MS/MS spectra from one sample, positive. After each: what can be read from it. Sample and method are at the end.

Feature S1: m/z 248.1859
167.1069;999 "C10H15O2+"
231.1129;928
85.0650;574 "C5H9O+"
185.1178;325 "C10H17O3+"
121.1015;214 "C9H13+"
149.0965;195 "C10H13O+"
139.0394;165
131.0608;151
202.0865;150
195.1024;149
224.9275;144
121.0763;127
107.0856;115 "C8H11+"
95.0605;115
Assignment: C12H26NO4+; most likely C12H22O4 as [M+NH4]+. No structure assigned. Estimated probability 0.77. tR 94 s.

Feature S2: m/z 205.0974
205.0975;999 "precursor"
190.0741;228 "C10H10N2O2+•"
123.0806;201 "C8H11O+"
151.0756;112 "C9H11O2+"
169.0862;95
187.0967;72
141.0914;68
95.0857;52 "C7H11+"
81.0701;33 "C6H9+"
109.0649;33 "C7H9O+"
191.0776;29
105.0701;28 "C8H9+"
124.0839;25
90.9767;18
Assignment: C11H13N2O2+; most likely C11H12N2O2 as [M+H]+. No structure assigned. Estimated probability 0.75. tR 113 s.

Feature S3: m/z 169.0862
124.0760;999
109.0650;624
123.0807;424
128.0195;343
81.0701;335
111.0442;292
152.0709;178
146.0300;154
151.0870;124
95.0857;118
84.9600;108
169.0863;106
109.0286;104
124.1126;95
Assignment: C9H13O3+; most likely C9H12O3 as [M+H]+. No structure assigned. tR 102 s.

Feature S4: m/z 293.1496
293.1496;999 "precursor"
114.0552;437 "C5H8NO2+"
70.0655;262 "C4H8N+"
278.1138;257
116.0708;234 "C5H10NO2+"
96.0445;228 "C5H6NO+"
120.0810;191 "C8H10N+"
260.1031;177
166.0864;105 "C9H12NO2+"
83.0492;79 "C5H7O+"
81.0336;63 "C5H5O+"
84.0446;57 "C4H6NO+"
152.1071;57 "C9H14NO+"
188.0707;50 "C11H10NO2+"
Assignment: C15H21N2O4+; most likely C15H20N2O4 as [M+H]+. No structure assigned. A better scan would help confirm this. Estimated probability 0.89. tR 113 s.

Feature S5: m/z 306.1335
306.1337;999 "precursor"
188.0711;348 "C11H10NO2+"
206.0815;324 "C11H12NO3+"
101.0599;238 "C5H9O2+"
55.0548;140 "C4H7+"
288.1233;60 "C16H18NO4+"
189.0741;60
83.0493;48 "C5H7O+"
211.1056;47
193.8936;40
177.0497;39
136.0760;36 "C8H10NO+"
208.0972;36 "C11H14NO3+"
122.0238;35 "C6H4NO2+"
Assignment: Best ion formula, uncertain: C16H20NO5+. Estimated probability 0.74. tR 106 s.

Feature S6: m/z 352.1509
120.0810;999 "C8H10N+"
159.0766;986 "C6H11N2O3+"
141.0662;957 "C6H9N2O2+"
166.0865;658 "C9H12NO2+"
187.0718;589 "C7H11N2O4+"
102.0552;382 "C4H8NO2+"
124.0397;258 "C6H6NO2+"
84.0446;223 "C4H6NO+"
130.0503;163 "C5H8NO3+"
167.0897;122
96.0445;98 "C5H6NO+"
136.0762;90 "C8H10NO+"
182.0818;85 "C9H12NO3+"
160.0802;83
Assignment: Tentatively Gly-Glu-Phe, NCC(=O)NC(CCC(=O)O)C(=O)NC(Cc1ccccc1)C(=O)O or a related isomer (C16H21N3O6, [M+H]+). Class: Carboxylic acids and derivatives. Estimated probability 0.67. tR 103 s.
Candidates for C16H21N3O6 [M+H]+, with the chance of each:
  Gly-Glu-Phe, NCC(=O)NC(CCC(=O)O)C(=O)NC(Cc1ccccc1)C(=O)O: 0.67
  Glu-Gly-Phe, NC(CCC(=O)O)C(=O)NCC(=O)NC(Cc1ccccc1)C(=O)O: 0.04
  none of these: 0.29

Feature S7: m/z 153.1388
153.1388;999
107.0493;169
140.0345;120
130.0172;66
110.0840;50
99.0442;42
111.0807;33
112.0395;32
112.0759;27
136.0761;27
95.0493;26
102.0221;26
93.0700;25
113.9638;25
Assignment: Best ion formula, uncertain: C9H17N2+. The call may need more than this one scan. tR 112 s.

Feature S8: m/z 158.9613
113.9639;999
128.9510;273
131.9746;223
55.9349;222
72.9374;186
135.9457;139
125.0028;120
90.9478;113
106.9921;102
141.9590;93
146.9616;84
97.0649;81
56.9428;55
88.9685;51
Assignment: Likely inorganic or metal-containing ion. Estimated probability 0.80. tR 109 s.

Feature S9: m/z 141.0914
113.9639;999
81.0701;666 "C6H9+"
97.0649;420 "C6H9O+"
95.0856;403 "C7H11+"
72.9374;313
123.0807;281 "C8H11O+"
85.0286;277 "C4H5O2+"
131.9746;204
141.0913;182 "precursor"
90.9478;181
56.9427;139
79.0544;55 "C6H7+"
67.0546;50 "C5H7+"
82.0734;46
Assignment: The ion is C8H13O2+. Estimated probability 1.00. tR 93 s.

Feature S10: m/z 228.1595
167.0704;999
105.0700;937 "C8H9+"
183.1019;222 "C10H15O3+"
165.0912;140 "C10H13O2+"
86.0966;113
116.0709;92
70.0655;80
109.1014;72 "C8H13+"
85.0650;71 "C5H9O+"
93.0699;70 "C7H9+"
99.0442;67 "C5H7O2+"
106.0732;64
95.0492;62 "C6H7O+"
149.0964;61 "C10H13O+"
Assignment: C12H22NO3+; most likely C12H18O3 as [M+NH4]+. No structure assigned. Estimated probability 0.73. tR 112 s.

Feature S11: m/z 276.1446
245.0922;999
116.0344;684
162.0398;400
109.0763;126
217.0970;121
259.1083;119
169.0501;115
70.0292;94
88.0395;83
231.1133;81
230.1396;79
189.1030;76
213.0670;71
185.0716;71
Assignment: Best ion formula, uncertain: C12H22NO6+. A better scan would help confirm this. Some main peaks are unassigned, so the spectrum may be mixed. tR 111 s.

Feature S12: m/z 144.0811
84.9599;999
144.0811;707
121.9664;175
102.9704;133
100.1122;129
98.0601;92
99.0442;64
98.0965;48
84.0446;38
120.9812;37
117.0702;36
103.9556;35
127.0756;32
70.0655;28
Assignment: Best ion formula, uncertain: C10H10N+. A better scan would help confirm this. Some main peaks are unassigned, so the spectrum may be mixed. tR 94 s.

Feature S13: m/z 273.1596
105.0701;999 "C8H9+"
273.1599;644 "precursor"
74.0968;122 "C4H12N+"
213.1389;73 "C14H17N2+"
210.1129;67
106.0734;62
90.9767;32
183.1134;29
91.8910;27
157.0495;25
245.0762;21
86.0966;21
192.1389;21
79.0546;20
Assignment: Best ion formula, uncertain: C16H21N2O2+. A better scan would help confirm this. Estimated probability 0.80. tR 106 s.

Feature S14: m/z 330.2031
116.0708;999 "C5H10NO2+"
187.1444;757 "C9H19N2O2+"
149.0600;269 "C9H9O2+"
215.1393;186 "C10H19N2O3+"
70.0655;122 "C4H8N+"
101.0711;96 "C4H9N2O+"
86.0966;86 "C5H12N+"
188.1479;76
117.0741;56
91.8917;54
143.1183;40 "C7H15N2O+"
74.0604;38
271.1437;32
243.1130;28
Assignment: C15H28N3O5+; most likely C15H27N3O5 as [M+H]+. No structure assigned. Class: Carboxylic acids and derivatives. Estimated probability 0.98. tR 109 s.
Candidates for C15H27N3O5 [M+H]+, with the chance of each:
  Thr-Ile-Pro, CCC(C)C(NC(=O)C(N)C(C)O)C(=O)N1CCCC1C(=O)O: 0.17
  Thr-Leu-Pro, CC(C)CC(NC(=O)C(N)C(C)O)C(=O)N1CCCC1C(=O)O: 0.09
  none of these: 0.74

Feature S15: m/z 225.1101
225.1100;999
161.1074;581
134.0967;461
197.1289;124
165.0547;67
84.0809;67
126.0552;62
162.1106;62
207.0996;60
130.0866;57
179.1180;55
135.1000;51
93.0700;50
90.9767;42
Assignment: Neutral losses: H2O to 207.0996. Fragments with one fitting formula: 161.1074 C10H13N2+, 134.0967 C9H12N+, 130.0866 C6H12NO2+, 84.0809 C5H10N+. No confident formula. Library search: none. tR 93 s.

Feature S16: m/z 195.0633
195.0633;999 "precursor"
89.0598;560 "C4H9O2+"
135.0443;410 "C8H7O2+"
73.0287;193 "C3H5O2+"
136.0397;182
154.0501;152
58.0656;110
107.0492;102 "C7H7O+"
164.0340;100
107.0856;96
93.0700;94 "C7H9+"
133.0861;92
150.0914;84
136.0758;78
Assignment: Best ion formula, uncertain: C8H12NaO4+. Another ion of the same compound would help confirm this. Estimated probability 0.81. tR 92 s.

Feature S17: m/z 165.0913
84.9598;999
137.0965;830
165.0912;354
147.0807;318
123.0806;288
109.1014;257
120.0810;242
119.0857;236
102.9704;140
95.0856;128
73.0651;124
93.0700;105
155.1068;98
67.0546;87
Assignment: Neutral losses: H2O to 147.0807, CO to 137.0965, C2H2O to 123.0806, CH2O2 to 119.0857. Fragments with one fitting formula: 137.0965 C9H13O+, 123.0806 C8H11O+, 120.0810 C8H10N+, 119.0857 C9H11+, 109.1014 C8H13+, 95.0856 C7H11+, 93.0700 C7H9+, 73.0651 C4H9O+, 67.0546 C5H7+. Possible markers: 120.0810 (phenylalanine immonium). No confident formula. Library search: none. tR 112 s.

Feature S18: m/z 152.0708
110.0603;999 "C6H8NO+"
128.0196;187
152.0708;122 "precursor"
100.0245;83
130.0173;77
111.0636;63
134.0967;63
129.0201;54
95.0492;45 "C6H7O+"
89.0598;41
110.0090;37
102.0220;36
101.0253;33
111.0808;31
Assignment: [M+H]+ of C8H9NO2; probably Acetaminophen, CC(=O)Nc1ccc(O)cc1 or a near isomer. Class: Phenols. Estimated probability 0.87. tR 105 s.
Candidates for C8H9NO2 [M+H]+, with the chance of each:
  Acetaminophen, CC(=O)Nc1ccc(O)cc1: 0.46
  none of these: 0.54

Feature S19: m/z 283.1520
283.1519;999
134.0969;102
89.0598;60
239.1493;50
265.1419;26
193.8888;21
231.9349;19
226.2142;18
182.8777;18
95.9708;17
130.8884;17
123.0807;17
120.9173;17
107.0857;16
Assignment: Best ion formula, uncertain: C13H24NaO5+. Another ion of the same compound would help confirm this. tR 109 s.

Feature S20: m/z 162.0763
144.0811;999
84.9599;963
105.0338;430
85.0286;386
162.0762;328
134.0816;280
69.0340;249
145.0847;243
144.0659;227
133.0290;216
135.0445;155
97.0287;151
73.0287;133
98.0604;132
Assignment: Best ion formula, uncertain: C6H12NO4+. Some main peaks are unassigned, so the spectrum may be mixed. tR 91 s.

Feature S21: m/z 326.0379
326.0377;999 "precursor"
308.0272;611 "C11H10N5O2S2+"
233.0367;356 "C9H7N5OS+•"
261.0315;330 "C10H7N5O2S+•"
260.0238;267 "C10H6N5O2S+"
232.0291;190 "C9H6N5OS+"
246.0446;148 "C10H8N5OS+"
279.9961;81 "C9H6N5O2S2+"
309.0298;76
295.0191;66 "C10H9N5O2S2+•"
279.0246;58
291.8237;54
190.0605;49 "C9H8N3O2+"
142.9301;44
Assignment: Likely Urothion, CSc1c(C(O)CO)sc2nc3nc(N)[nH]c(=O)c3nc12 (C11H11N5O3S2, [M+H]+). Class: Pteridines and derivatives. Estimated probability 0.76. tR 100 s.
Candidates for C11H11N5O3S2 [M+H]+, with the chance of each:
  Urothion, CSc1c(C(O)CO)sc2nc3nc(N)[nH]c(=O)c3nc12: 0.76
  none of these: 0.24

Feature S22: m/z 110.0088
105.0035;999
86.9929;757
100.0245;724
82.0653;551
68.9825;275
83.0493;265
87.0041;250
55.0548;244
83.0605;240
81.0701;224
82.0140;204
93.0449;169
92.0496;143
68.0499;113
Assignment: Reads as magnesium adduct ion (MgC3H4NO2+). Estimated probability 0.79. tR 105 s.

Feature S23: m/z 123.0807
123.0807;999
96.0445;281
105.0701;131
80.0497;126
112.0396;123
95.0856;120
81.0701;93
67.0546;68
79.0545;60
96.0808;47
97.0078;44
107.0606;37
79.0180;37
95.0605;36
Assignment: C8H11O+; most likely C8H10O as [M+H]+. No structure assigned. tR 107 s.

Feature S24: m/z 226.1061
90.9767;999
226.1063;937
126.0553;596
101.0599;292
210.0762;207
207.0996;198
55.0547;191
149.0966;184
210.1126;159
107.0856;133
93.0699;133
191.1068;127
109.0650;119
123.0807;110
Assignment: Fragments with one fitting formula: 149.0966 C10H13O+, 126.0553 C6H8NO2+, 123.0807 C8H11O+, 109.0650 C7H9O+, 107.0856 C8H11+, 101.0599 C5H9O2+, 93.0699 C7H9+, 55.0547 C4H7+. No confident formula. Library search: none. tR 104 s.

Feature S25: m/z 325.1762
325.1763;999 "precursor"
225.1236;684 "C11H17N2O3+"
125.0712;485 "C6H9N2O+"
101.0599;111 "C5H9O2+"
55.0548;107 "C4H7+"
226.1270;104
70.0655;34 "C4H8N+"
150.0559;33 "C8H8NO2+"
295.0017;32
91.8929;29
183.7925;29
69.8936;28
Assignment: Best ion formula, uncertain: C16H25N2O5+. A better scan would help confirm this. Estimated probability 0.82. tR 95 s.

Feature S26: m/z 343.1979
116.0708;999 "C5H10NO2+"
200.1398;911 "C9H18N3O2+"
86.0965;752 "C5H12N+"
70.0655;578 "C4H8N+"
163.0757;334 "C10H11O2+"
201.1239;301 "C9H17N2O3+"
228.1342;271 "C10H18N3O3+"
89.0598;217 "C4H9O2+"
183.1132;205 "C9H15N2O2+"
197.1291;183 "C10H17N2O2+"
120.0659;177 "C4H10NO3+"
155.1180;173 "C8H15N2O+"
201.1435;166
105.0336;155 "C7H5O+"
Assignment: C15H27N4O5+; most likely C15H26N4O5 as [M+H]+. No structure assigned. Estimated probability 0.72. tR 112 s.

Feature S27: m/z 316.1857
116.0708;999 "C5H10NO2+"
173.1288;516 "C8H17N2O2+"
87.0442;258 "C4H7O2+"
86.0966;249 "C5H12N+"
70.0655;124 "C4H8N+"
201.1238;97 "C9H17N2O3+"
216.1022;95 "C13H14NO2+"
117.0741;69
149.0601;65 "C9H9O2+"
175.0966;58 "C8H15O4+"
174.1320;55
87.0554;51 "C3H7N2O+"
199.1812;44 "C11H23N2O+"
101.0599;36
Assignment: C14H26N3O5+; most likely C14H25N3O5 as [M+H]+. No structure assigned. Class: Carboxylic acids and derivatives. Estimated probability 0.96. tR 107 s.
Candidates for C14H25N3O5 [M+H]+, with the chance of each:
  Ser-Ile-Pro, CCC(C)C(NC(=O)C(N)CO)C(=O)N1CCCC1C(=O)O: 0.22
  Ser-Leu-Pro, CC(C)CC(NC(=O)C(N)CO)C(=O)N1CCCC1C(=O)O: 0.17
  none of these: 0.61

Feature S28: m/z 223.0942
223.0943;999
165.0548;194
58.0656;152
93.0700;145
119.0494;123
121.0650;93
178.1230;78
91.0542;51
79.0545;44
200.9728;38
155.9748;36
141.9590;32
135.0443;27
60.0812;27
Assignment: C10H16NaO4+; most likely C10H16O4 as [M+Na]+. No structure assigned. tR 113 s.

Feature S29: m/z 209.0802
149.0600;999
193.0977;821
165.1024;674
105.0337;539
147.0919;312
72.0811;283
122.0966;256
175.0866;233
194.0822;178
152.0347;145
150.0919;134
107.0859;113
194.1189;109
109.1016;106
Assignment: Best ion formula, uncertain: C11H13O4+. A better scan would help confirm this. Some main peaks are unassigned, so the spectrum may be mixed. tR 97 s.

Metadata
Sample origin: Homo sapiens
Mass spectrometer: Q Exactive
Study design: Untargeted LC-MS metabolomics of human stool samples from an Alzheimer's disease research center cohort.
Material: stool
Study: U19 Stanford ADRC Samples
Repository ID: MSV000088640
